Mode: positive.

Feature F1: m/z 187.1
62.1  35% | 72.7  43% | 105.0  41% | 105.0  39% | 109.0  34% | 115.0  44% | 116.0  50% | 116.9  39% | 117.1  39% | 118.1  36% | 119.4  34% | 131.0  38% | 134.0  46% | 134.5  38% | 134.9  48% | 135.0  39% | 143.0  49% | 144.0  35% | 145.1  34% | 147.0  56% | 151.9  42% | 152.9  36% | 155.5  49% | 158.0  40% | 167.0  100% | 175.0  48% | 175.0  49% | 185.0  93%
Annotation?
Tentative composition C9H15O4+. The call may need more than this one scan. Observed at 920 s.

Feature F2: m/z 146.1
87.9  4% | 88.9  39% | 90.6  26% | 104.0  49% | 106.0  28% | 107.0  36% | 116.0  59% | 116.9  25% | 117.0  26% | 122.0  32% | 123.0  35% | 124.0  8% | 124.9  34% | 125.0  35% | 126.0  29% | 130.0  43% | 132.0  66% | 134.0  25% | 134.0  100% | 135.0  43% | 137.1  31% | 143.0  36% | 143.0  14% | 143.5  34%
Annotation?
Tentative composition C7H16NO2+. The call may need more than this one scan. Observed at 1264 s.

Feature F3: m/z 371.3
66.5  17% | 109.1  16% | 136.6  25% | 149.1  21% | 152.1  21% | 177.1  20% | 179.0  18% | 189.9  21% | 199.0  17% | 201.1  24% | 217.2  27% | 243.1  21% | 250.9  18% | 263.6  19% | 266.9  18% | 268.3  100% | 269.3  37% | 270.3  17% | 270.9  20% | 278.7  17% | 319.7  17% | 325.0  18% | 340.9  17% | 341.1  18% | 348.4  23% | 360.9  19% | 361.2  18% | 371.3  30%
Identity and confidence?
Tentative composition C21H43N2O3+. The call may need more than this one scan. Observed at 1703 s.

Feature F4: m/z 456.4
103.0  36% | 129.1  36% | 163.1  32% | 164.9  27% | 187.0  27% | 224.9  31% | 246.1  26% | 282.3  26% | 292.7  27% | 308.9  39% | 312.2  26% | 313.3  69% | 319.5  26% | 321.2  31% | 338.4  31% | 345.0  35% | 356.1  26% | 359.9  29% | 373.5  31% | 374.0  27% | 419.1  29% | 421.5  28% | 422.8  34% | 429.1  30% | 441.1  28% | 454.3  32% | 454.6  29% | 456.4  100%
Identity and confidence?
Tentative composition C27H54NO4+. The call may need more than this one scan. Observed at 1976 s.

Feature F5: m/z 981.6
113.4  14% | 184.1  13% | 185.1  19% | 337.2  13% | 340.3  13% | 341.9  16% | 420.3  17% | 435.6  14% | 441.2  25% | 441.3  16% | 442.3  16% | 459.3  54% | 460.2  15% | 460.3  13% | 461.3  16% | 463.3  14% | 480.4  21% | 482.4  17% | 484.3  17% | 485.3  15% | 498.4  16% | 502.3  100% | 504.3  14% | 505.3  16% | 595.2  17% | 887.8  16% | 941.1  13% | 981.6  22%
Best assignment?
Tentatively the lipid LPE 18:1 (C23H46NO7P, [2M+Na]+). This ion alone may not settle the call. Confidence 0.62. Observed at 2042 s.

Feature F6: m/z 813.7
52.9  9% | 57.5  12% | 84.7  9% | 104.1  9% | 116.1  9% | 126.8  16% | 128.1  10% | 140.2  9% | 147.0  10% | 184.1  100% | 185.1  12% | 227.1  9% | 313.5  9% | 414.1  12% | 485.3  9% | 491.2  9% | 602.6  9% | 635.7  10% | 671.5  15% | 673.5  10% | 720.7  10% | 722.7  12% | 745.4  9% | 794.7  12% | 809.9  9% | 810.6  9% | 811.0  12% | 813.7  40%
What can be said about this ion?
Tentatively the lipid SM 42:2;O2 (C47H93N2O6P, [M+H]+). This scan alone may not settle the call. Confidence 0.63. Observed at 2080 s.

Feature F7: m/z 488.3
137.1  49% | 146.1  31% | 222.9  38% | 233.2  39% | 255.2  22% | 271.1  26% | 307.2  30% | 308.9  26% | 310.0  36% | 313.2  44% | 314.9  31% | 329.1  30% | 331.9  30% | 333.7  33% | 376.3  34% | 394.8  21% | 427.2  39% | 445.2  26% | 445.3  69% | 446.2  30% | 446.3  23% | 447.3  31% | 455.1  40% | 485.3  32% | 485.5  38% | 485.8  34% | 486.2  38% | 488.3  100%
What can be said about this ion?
Tentative composition C23H48NNaO6P+. The call may need more than this one scan. Observed at 2099 s.

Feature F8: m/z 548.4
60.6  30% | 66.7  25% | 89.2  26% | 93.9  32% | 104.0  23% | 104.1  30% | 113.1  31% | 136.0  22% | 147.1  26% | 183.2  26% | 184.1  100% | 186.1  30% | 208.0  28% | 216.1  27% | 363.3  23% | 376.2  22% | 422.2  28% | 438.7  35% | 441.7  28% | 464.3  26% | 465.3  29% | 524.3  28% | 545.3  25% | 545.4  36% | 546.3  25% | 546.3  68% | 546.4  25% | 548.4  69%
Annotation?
Tentative composition C28H55NO7P+. This scan alone may not settle the call. Observed at 2176 s.

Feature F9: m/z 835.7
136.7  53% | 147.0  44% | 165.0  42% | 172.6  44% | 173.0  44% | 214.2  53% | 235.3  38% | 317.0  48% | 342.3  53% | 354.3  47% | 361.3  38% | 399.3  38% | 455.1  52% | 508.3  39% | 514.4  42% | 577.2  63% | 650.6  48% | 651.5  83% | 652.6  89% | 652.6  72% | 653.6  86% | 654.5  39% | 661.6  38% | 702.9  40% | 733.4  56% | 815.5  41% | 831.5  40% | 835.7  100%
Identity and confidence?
Tentative composition C47H93N2NaO6P+. The call may need more than this one scan. Observed at 2185 s.

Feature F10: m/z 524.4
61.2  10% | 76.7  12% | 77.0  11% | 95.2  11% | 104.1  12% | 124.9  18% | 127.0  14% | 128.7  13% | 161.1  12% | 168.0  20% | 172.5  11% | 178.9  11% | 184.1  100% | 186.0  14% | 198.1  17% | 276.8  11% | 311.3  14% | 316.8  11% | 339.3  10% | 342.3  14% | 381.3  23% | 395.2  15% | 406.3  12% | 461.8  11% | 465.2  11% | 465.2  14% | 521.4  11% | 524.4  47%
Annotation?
Tentative composition C26H55NO7P+. The call may need more than this one scan. Observed at 2200 s.

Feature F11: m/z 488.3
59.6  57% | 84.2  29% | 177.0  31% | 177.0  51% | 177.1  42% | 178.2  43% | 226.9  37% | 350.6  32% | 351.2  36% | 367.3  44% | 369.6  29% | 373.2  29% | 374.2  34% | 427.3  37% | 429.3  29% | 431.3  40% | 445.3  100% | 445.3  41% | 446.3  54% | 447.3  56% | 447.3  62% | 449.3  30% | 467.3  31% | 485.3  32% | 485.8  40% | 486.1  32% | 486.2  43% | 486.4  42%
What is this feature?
Tentative composition C22H42N5O7+. The call may need more than this one scan. Observed at 2351 s.

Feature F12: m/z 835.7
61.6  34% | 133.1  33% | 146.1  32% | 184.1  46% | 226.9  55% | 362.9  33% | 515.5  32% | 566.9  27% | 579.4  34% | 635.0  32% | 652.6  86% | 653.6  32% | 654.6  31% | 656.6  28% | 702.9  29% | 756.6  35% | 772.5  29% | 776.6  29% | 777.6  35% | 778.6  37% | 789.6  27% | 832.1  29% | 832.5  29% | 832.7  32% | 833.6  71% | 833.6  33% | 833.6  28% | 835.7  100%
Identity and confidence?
Tentative composition C47H93N2NaO6P+. The call may need more than this one scan. Observed at 2355 s.

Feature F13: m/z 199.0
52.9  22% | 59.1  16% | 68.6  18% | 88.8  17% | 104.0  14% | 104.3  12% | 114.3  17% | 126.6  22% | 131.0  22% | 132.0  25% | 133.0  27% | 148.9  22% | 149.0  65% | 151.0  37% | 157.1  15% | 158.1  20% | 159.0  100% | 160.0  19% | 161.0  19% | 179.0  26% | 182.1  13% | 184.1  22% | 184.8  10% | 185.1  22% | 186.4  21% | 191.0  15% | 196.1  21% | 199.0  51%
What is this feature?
Reads as inorganic or metal-containing ion. This scan alone may not settle the call. Confidence 0.72. Observed at 2387 s.

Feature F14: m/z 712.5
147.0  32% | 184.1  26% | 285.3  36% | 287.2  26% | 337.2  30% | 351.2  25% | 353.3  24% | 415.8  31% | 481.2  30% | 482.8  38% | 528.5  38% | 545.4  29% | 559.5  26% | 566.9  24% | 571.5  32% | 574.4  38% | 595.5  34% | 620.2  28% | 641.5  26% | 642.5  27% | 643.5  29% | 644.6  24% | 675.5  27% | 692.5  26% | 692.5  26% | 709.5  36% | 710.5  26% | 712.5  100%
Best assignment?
Tentative composition C40H75NO7P+. The call may need more than this one scan. Observed at 2539 s.

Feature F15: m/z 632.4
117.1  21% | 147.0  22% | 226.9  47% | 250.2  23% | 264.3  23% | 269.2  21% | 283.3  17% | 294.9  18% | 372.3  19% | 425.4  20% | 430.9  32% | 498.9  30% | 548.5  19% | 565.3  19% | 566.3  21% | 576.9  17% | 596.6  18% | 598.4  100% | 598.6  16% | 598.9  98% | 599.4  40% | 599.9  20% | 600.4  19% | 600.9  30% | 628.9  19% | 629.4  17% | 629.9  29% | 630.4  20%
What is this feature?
Tentative composition C30H60NNaO9P+. The call may need more than this one scan. Observed at 2565 s.

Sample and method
Organism or sample type: Mus musculus
MS platform: maXis
Material: intestine
Data set: Autism MIA mouse model 20140808
Repository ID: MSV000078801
